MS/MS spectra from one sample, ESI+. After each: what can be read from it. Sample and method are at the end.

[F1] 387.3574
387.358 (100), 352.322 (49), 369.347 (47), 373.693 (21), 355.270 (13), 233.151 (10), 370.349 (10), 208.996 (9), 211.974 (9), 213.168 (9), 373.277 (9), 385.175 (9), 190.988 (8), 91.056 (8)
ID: Tentative composition C22H47N2O3+. RT 366 s.

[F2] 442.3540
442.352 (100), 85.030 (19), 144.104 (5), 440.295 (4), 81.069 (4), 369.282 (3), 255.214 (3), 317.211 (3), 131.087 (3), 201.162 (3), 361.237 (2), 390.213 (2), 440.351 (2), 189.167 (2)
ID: Tentative composition C25H48NO5+. This scan alone may not settle the call. RT 368 s.

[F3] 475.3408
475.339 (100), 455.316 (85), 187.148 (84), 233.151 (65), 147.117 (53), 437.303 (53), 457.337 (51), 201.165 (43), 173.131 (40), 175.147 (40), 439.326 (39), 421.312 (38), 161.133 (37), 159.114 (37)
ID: Ion formula C29H47O5+; adduct and structure open. RT 376 s.

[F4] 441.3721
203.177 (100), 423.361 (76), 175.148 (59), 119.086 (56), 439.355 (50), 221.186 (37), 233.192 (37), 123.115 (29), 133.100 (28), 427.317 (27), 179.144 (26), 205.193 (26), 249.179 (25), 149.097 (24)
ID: Neutral losses: H2O to 423.361. Formula: undetermined. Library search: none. RT 377 s.

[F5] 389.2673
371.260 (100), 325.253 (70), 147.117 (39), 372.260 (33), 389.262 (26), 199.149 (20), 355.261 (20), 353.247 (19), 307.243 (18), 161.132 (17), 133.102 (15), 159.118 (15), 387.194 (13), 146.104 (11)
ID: Ion formula C24H37O4+; adduct and structure open. This scan alone may not settle the call. RT 384 s.

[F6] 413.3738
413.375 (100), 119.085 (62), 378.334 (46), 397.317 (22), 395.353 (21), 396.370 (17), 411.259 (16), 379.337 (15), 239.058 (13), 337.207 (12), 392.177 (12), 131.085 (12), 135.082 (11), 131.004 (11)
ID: Low-mass fragments fit 119.085 C9H11+. Formula: undetermined. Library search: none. RT 387 s.

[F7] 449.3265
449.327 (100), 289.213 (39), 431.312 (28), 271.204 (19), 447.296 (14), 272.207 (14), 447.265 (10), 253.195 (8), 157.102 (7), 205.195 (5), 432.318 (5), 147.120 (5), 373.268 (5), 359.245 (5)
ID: Tentative composition C27H45O5+. RT 388 s.

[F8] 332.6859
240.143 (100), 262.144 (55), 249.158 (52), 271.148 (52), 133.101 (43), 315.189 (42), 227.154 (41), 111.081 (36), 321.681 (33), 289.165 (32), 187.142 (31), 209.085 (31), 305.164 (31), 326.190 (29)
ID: Low-mass fragments fit 111.081 C7H11O+. Formula: undetermined. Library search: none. RT 396 s.

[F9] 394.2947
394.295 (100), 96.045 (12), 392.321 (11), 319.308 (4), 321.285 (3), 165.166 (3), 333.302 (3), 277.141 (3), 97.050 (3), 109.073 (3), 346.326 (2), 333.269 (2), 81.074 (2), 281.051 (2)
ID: Tentative composition C23H40NO4+. This scan alone may not settle the call. RT 398 s.

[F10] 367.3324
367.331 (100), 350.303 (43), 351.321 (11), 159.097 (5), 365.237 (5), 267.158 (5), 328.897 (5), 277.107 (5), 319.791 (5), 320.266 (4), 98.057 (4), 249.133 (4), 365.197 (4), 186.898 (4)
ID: Tentative composition C22H43N2O2+. RT 399 s.

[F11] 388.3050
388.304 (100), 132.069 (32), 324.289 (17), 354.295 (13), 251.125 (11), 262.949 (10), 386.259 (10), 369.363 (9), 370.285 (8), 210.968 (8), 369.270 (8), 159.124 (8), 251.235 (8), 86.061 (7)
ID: Neutral losses: CH2O2 + H2O to 324.289. Low-mass fragments fit 159.124 C6H15N4O+. Formula: undetermined. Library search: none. RT 400 s.

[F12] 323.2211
305.210 (100, C19H29O3+ (H2O lost)), 123.044 (75, C7H7O2+), 323.220 (29, C19H31O4+ precursor), 306.212 (16), 277.215 (16), 153.126 (5), 163.074 (5), 95.087 (4), 321.240 (4), 124.056 (4), 147.121 (3), 197.912 (3), 221.156 (3), 277.142 (3)
ID: Tentative composition C19H31O4+. This scan alone may not settle the call. Estimated probability 0.86. RT 403 s.

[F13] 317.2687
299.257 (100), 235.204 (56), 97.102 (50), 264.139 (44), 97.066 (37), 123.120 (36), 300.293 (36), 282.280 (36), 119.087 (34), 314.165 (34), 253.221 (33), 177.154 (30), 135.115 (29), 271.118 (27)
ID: Ion formula C18H37O4+; adduct and structure open. Much of the strong signal is not assigned to this ion. RT 403 s.

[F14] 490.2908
490.291 (100, C22H46NNaO7P+ precursor), 431.217 (62, C19H37NaO7P+ (C3H9N lost)), 104.107 (38, C5H14NO+), 432.220 (11), 469.329 (11), 488.291 (10), 285.244 (9), 95.089 (8), 487.277 (7), 191.178 (7), 487.783 (7), 135.118 (7), 184.070 (6), 470.333 (5)
ID: Tentatively the lipid LPC 14:0 (C22H46NO7P, [M+Na]+). Estimated probability 0.58. RT 404 s.

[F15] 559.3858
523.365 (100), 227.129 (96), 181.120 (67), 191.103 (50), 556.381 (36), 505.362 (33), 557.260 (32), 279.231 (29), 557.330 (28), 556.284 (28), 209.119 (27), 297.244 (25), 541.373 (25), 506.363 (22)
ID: Neutral losses: 2 H2O to 523.365. Formula: undetermined. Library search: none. RT 404 s.

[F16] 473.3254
455.316 (100, C29H43O4+ (H2O lost)), 177.163 (78, C13H21+), 456.319 (30), 473.326 (17, C29H45O5+ precursor), 215.143 (12, C15H19O+), 471.300 (10), 95.087 (10), 189.163 (10, C14H21+), 159.118 (10), 178.169 (9), 121.102 (9), 470.334 (8), 173.137 (8), 223.095 (8, C12H15O4+)
ID: C29H45O5+; most likely C29H44O5 as [M+H]+. No structure assigned. This scan alone may not settle the call. Estimated probability 0.78. RT 406 s.

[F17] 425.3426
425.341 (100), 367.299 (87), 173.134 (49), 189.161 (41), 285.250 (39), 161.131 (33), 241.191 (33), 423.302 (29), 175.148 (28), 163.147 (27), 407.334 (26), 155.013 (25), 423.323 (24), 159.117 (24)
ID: Tentative composition C29H45O2+. RT 406 s.

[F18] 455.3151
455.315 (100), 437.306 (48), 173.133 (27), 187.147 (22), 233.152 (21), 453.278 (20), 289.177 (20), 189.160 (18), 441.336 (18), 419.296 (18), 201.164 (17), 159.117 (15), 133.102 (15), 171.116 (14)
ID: Ion formula C29H43O4+; adduct and structure open. Possibly formed in the source. RT 411 s.

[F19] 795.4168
439.358 (100, C30H47O2+), 203.180 (57, C15H23+), 191.178 (38), 281.051 (29, C9H13O10+), 159.028 (27, C6H7O5+), 339.057 (25, C11H15O12+), 141.020 (23), 249.184 (19, C16H25O2+), 440.362 (19), 263.039 (16, C9H11O9+), 393.353 (11), 189.165 (11), 245.028 (8), 171.029 (7, C7H7O5+)
ID: [M+H]+ of C41H62O15; a weak lead is Betavulgaroside IV, CC1(C)CCC2(C(=O)O)CCC3(C)C(=CCC4C5(C)CCC(OC6OC(C(=O)O)C(O)C(OC(OCC(=O)O)C(O)C(=O)O)C6O)C(C)(C)C5CCC43C)C2C1 or something close to it. Estimated probability 0.67. RT 413 s.
Possible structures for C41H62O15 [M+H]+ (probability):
  0.67 Betavulgaroside IV, CC1(C)CCC2(C(=O)O)CCC3(C)C(=CCC4C5(C)CCC(OC6OC(C(=O)O)C(O)C(OC(OCC(=O)O)C(O)C(=O)O)C6O)C(C)(C)C5CCC43C)C2C1
  0.33 none of these

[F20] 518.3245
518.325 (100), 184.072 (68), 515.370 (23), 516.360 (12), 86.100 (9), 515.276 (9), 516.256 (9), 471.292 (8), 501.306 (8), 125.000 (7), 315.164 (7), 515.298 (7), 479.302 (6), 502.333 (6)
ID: Tentatively the lipid LPC 18:3 (C26H48NO7P, [M+H]+). RT 415 s.

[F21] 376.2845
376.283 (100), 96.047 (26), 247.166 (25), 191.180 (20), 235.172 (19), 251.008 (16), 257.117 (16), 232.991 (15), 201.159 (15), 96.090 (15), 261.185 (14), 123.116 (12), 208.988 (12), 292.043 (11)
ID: Tentative composition C23H38NO3+. Much of the strong signal is not assigned to this ion. RT 421 s.

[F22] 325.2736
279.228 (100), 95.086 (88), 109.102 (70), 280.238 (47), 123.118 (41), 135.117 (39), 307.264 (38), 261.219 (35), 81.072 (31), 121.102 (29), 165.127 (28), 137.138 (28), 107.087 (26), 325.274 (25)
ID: Ion formula C20H37O3+; adduct and structure open. RT 425 s.

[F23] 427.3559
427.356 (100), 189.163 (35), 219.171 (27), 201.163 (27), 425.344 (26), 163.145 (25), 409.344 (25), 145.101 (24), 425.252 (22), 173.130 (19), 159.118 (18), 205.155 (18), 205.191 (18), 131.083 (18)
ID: Tentative composition C29H47O2+. RT 428 s.

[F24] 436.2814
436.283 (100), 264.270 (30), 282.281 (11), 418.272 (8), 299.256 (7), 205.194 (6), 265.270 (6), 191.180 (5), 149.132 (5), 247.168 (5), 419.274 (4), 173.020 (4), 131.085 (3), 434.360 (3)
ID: Tentative composition C21H43NO6P+. RT 431 s.

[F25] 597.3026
337.274 (100, C21H37O3+), 579.288 (15), 338.274 (15), 263.234 (13), 597.309 (8, C27H50O12P+ precursor), 155.009 (7), 595.397 (6), 580.287 (6), 583.286 (5, C26H48O12P+ (CH2 lost)), 189.202 (5), 504.294 (5), 317.060 (5), 594.305 (5), 177.164 (5, C13H21+)
ID: Probably LPI 18:2, C27H49O12P, as [M+H]+. Estimated probability 0.75. RT 433 s.

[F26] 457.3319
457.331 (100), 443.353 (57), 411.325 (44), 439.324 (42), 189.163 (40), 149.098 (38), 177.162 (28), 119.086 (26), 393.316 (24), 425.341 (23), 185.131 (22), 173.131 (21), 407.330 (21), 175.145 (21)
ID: Tentative composition C29H45O4+. RT 435 s.

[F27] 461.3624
443.352 (100, C29H47O3+ (H2O lost)), 425.340 (66, C29H45O2+ (2 H2O lost)), 367.299 (34, C26H39O+ (C3H10O3 lost)), 407.332 (34, C29H43O+ (3 H2O lost)), 189.161 (31), 173.134 (23), 147.118 (19, C11H15+), 177.162 (19), 426.341 (19), 217.159 (18, C15H21O+), 368.301 (18), 444.353 (18), 175.147 (17), 203.179 (16, C15H23+)
ID: C29H49O4+; most likely C29H48O4 as [M+H]+. No structure assigned. Estimated probability 0.82. RT 436 s.

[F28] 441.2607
155.010 (100, C3H8O5P+), 229.047 (73, C6H14O7P+), 441.260 (58, C20H42O8P+ precursor), 439.354 (29), 173.021 (27, C3H10O6P+), 98.984 (21, H4O4P+), 269.245 (14), 367.222 (14), 203.181 (12), 191.179 (9, C14H23+), 111.119 (7), 439.272 (7), 189.162 (6), 230.051 (5)
ID: Probably LPG O-14:1, C20H41O8P, as [M+H]+. This scan alone may not settle the call. Estimated probability 0.72. RT 436 s.

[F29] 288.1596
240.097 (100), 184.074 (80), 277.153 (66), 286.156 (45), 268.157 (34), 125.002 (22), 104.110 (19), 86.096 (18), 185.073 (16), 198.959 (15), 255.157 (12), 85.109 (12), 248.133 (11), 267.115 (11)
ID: Low-mass fragments fit 86.096 C5H12N+. Formula: undetermined. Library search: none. RT 445 s.

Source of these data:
Source: Mus musculus
Instrument: maXis
Preparation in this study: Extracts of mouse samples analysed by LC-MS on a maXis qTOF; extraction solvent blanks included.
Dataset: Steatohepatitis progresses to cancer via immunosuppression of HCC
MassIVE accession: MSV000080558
